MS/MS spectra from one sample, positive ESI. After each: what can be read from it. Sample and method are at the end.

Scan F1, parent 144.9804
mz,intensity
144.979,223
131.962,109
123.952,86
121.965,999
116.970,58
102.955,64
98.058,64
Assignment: Tentative composition C2H7ClO3P+. This scan alone may not settle the call. Some main peaks are unassigned, so the spectrum may be mixed. It comes off at 12.0 min.

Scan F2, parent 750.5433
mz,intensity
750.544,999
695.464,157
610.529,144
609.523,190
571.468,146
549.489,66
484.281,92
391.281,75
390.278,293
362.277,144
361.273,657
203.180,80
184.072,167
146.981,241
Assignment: Tentative composition C43H77NO7P+. Estimated probability 0.78. It comes off at 12.1 min.
Fragment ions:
- 750.544 = C43H77NO7P+ (precursor)
- 610.529 = C37H73NO3P+ loss of C6H4O4
- 609.523 = C41H69O3+ loss of C2H8NO4P
- 571.468 = C37H63O4+ loss of C6H14NO3P
- 549.489 = C38H63NO+•
- 484.281 = C25H43NO6P+
- 390.278 = C27H36NO+
- 361.273 = C23H37O3+
- 203.180 = C15H23+
- 184.072 = C5H15NO4P+

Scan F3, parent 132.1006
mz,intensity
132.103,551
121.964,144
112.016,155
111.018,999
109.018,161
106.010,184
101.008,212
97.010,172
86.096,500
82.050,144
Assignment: Precursor loses CH2O2 to 86.096. By mass alone: 86.096 C5H12N+. Possible markers: 86.096 (leucine or isoleucine immonium). Formula: undetermined. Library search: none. It comes off at 12.1 min.

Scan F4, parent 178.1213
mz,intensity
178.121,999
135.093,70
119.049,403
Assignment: Tentative composition C11H16NO+. This scan alone may not settle the call. Estimated probability 0.89. It comes off at 12.1 min.
Fragment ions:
- 178.121 = C11H16NO+ (precursor)
- 119.049 = C8H7O+ loss of C3H9N

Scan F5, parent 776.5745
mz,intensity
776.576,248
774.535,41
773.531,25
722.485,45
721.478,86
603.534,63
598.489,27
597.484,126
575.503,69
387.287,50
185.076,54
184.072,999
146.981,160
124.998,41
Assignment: Tentative composition C42H83NO9P+. Class: Glycerophospholipids. Estimated probability 0.62. It comes off at 12.2 min.
Fragment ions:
- 776.576 = C42H83NO9P+ (precursor)
- 603.534 = C39H71O4+ loss of C3H12NO5P
- 387.287 = C25H39O3+
- 184.072 = C5H15NO4P+

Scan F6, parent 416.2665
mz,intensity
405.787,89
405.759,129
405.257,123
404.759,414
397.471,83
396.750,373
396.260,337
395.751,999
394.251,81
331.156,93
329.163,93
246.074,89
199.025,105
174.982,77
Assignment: Precursor loses HF to 396.260. Formula: undetermined. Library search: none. It comes off at 12.2 min.

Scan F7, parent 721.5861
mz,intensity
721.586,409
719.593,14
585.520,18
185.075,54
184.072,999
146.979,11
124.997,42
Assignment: Likely formula C39H81N2O7P ([M+H]+, ion C39H82N2O7P+). Estimated probability 0.85. It comes off at 12.3 min.
Fragment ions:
- 721.586 = C39H82N2O7P+ (precursor)
- 184.072 = C5H15NO4P+
- 124.997 = C4HN2O3+

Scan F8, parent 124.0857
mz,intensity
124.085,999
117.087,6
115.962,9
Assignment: Tentative composition C6H10N3+. This scan alone may not settle the call. It comes off at 12.3 min.

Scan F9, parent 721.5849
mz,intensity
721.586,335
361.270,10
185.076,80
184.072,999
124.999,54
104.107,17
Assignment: Likely formula C39H81N2O7P ([M+H]+, ion C39H82N2O7P+). Estimated probability 0.85. It comes off at 12.3 min.
Fragment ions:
- 721.586 = C39H82N2O7P+ (precursor)
- 184.072 = C5H15NO4P+
- 124.999 = C2H6O4P+

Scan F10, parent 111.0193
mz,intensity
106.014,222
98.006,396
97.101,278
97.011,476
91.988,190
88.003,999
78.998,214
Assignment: Composition C2H8O3P+; not identified further. This scan alone may not settle the call. Some main peaks are unassigned, so the spectrum may be mixed. It comes off at 12.3 min.

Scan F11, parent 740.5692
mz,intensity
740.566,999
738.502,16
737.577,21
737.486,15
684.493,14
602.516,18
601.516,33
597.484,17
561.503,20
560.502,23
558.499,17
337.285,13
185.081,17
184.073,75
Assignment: Precursor loses C6H12O6 to 560.502. Formula: undetermined. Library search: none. It comes off at 12.4 min.

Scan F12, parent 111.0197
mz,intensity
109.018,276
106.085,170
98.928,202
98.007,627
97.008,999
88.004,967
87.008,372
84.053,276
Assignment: Composition C2H8O3P+; not identified further. This scan alone may not settle the call. Some main peaks are unassigned, so the spectrum may be mixed. It comes off at 12.4 min.

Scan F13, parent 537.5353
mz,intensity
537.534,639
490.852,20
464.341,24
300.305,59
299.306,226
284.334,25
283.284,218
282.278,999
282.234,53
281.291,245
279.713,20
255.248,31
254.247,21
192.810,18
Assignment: Tentatively N-[2-(hexadecanoylamino)ethyl]hexadecanamide, CCCCCCCCCCCCCCCC(=O)NCCNC(=O)CCCCCCCCCCCCCCC or a related isomer (C34H68N2O2, [M+H]+). Class: Fatty Acyls. Estimated probability 0.67. It comes off at 12.5 min.
Ranked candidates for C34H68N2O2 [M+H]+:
- N-[2-(hexadecanoylamino)ethyl]hexadecanamide, CCCCCCCCCCCCCCCC(=O)NCCNC(=O)CCCCCCCCCCCCCCC: 67%
- other: 33%
Fragment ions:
- 537.534 = C34H69N2O2+ (precursor)
- 299.306 = C18H39N2O+
- 282.278 = C18H36NO+

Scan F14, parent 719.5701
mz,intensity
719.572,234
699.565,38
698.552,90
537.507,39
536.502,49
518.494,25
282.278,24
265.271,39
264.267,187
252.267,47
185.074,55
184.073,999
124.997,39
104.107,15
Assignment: Likely formula C39H79N2O7P ([M+H]+, ion C39H80N2O7P+). This scan alone may not settle the call. Estimated probability 0.84. It comes off at 12.6 min.
Fragment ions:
- 536.502 = C34H66NO3+ loss of C5H14NO4P
- 264.267 = C18H34N+
- 252.267 = C17H34N+
- 184.073 = C5H15NO4P+

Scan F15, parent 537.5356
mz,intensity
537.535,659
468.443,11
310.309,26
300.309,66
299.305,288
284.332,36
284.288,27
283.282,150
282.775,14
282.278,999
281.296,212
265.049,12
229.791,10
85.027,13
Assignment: Tentatively N-[2-(hexadecanoylamino)ethyl]hexadecanamide, CCCCCCCCCCCCCCCC(=O)NCCNC(=O)CCCCCCCCCCCCCCC or a related isomer (C34H68N2O2, [M+H]+). Class: Fatty Acyls. Estimated probability 0.68. It comes off at 12.6 min.
Ranked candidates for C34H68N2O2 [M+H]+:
- N-[2-(hexadecanoylamino)ethyl]hexadecanamide, CCCCCCCCCCCCCCCC(=O)NCCNC(=O)CCCCCCCCCCCCCCC: 68%
- other: 32%
Fragment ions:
- 537.535 = C34H69N2O2+ (precursor)
- 299.305 = C18H39N2O+
- 282.278 = C18H36NO+

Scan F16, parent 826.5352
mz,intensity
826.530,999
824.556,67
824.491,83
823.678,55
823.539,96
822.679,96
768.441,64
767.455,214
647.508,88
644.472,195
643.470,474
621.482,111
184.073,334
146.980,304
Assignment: Likely the lipid PC 40:10 (C48H76NO8P, [M+H]+). Estimated probability 0.74. It comes off at 12.6 min.
Fragment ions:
- 826.530 = C48H77NO8P+ (precursor)
- 767.455 = C45H68O8P+ loss of C3H9N

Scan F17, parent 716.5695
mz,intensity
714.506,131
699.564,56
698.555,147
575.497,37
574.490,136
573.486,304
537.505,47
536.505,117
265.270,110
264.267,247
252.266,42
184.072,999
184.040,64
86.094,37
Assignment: Precursor loses H2O to 698.555, C6H12O6 to 536.505. Formula candidates: C42H80NNaO4P+, score 0.10. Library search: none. It comes off at 12.7 min.

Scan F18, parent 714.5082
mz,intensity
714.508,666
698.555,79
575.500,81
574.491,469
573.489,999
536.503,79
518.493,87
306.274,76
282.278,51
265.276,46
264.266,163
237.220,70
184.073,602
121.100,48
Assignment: Composition C39H73NO8P+; not identified further. Estimated probability 1.00. It comes off at 12.7 min.
Fragment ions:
- 714.508 = C39H73NO8P+ (precursor)
- 575.500 = C37H67O4+ loss of C2H6NO4P
- 282.278 = C18H36NO+
- 264.266 = C18H34N+
- 237.220 = C16H29O+
- 184.073 = C5H15NO4P+
- 121.100 = C9H13+

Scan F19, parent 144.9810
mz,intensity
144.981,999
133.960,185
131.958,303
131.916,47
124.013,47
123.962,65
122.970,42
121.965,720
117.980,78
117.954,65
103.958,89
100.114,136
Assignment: Likely inorganic or metal-containing ion. Estimated probability 0.80. It comes off at 12.7 min.

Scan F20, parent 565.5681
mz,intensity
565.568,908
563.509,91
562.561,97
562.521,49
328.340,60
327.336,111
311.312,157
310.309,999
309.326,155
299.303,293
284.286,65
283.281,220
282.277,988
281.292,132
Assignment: Formula candidates: C36H73N2O2+, score 0.18. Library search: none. It comes off at 12.7 min.

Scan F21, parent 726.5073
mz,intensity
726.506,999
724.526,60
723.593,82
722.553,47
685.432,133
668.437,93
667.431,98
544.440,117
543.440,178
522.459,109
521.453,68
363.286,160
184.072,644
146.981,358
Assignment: Likely formula C40H72NO8P ([M+H]+, ion C40H73NO8P+). This scan alone may not settle the call. Estimated probability 0.86. It comes off at 12.8 min.
Fragment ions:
- 726.506 = C40H73NO8P+ (precursor)
- 668.437 = C37H65O8P+•
- 667.431 = C37H64O8P+ loss of C3H9N
- 543.440 = C35H59O4+ loss of C5H14NO4P
- 522.459 = C29H65NO4P+
- 521.453 = C33H61O4+
- 363.286 = C23H39O3+
- 184.072 = C5H15NO4P+

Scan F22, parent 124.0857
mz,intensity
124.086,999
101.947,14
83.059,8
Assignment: Composition C6H10N3+; not identified further. This scan alone may not settle the call. It comes off at 12.8 min.

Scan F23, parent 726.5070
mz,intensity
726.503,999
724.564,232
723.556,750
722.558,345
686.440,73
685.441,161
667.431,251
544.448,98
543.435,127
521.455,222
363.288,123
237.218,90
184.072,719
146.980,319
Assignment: Composition C40H73NO8P+; not identified further. It comes off at 12.8 min.

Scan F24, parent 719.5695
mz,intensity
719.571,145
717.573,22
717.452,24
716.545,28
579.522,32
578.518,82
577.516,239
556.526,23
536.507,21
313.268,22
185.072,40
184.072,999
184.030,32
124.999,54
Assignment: Likely formula C39H79N2O7P ([M+H]+, ion C39H80N2O7P+). Estimated probability 0.84. It comes off at 12.9 min.
Fragment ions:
- 719.571 = C39H80N2O7P+ (precursor)
- 184.072 = C5H15NO4P+
- 124.999 = C2H6O4P+

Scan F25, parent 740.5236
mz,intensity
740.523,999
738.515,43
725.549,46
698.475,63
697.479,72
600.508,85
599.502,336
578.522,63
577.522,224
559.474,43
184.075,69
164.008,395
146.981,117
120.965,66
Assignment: Precursor loses C3H6 to 698.475, C2H8NO4P to 599.502. Formula: undetermined. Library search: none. It comes off at 13.0 min.

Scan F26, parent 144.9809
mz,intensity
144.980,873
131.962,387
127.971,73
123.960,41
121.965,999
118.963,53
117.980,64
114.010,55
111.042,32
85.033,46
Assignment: Likely inorganic or metal-containing ion. Estimated probability 0.80. It comes off at 13.0 min.

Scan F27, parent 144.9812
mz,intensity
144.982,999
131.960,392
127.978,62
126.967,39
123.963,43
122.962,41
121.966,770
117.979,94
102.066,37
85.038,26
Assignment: Likely inorganic or metal-containing ion. Estimated probability 0.80. It comes off at 13.1 min.

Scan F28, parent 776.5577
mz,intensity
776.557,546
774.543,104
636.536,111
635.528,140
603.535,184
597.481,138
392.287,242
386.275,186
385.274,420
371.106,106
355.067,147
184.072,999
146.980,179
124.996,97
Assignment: Tentative composition C45H79NO7P+. Estimated probability 0.74. It comes off at 13.1 min.
Fragment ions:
- 776.557 = C45H79NO7P+ (precursor)
- 392.287 = C20H43NO4P+
- 184.072 = C5H15NO4P+

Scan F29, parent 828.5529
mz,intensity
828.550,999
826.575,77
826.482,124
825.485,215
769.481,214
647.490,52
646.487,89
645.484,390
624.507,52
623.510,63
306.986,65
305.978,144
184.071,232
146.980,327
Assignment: Likely the lipid PC 38:6 (C46H80NO8P, [M+Na]+). This ion alone may not settle the call. Estimated probability 0.73. It comes off at 13.1 min.
Fragment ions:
- 828.550 = C46H80NNaO8P+ (precursor)
- 146.980 = C2H5NaO4P+

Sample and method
Source: Mus musculus
Acquired on: maXis
Health: autism spectrum disorder model
Title: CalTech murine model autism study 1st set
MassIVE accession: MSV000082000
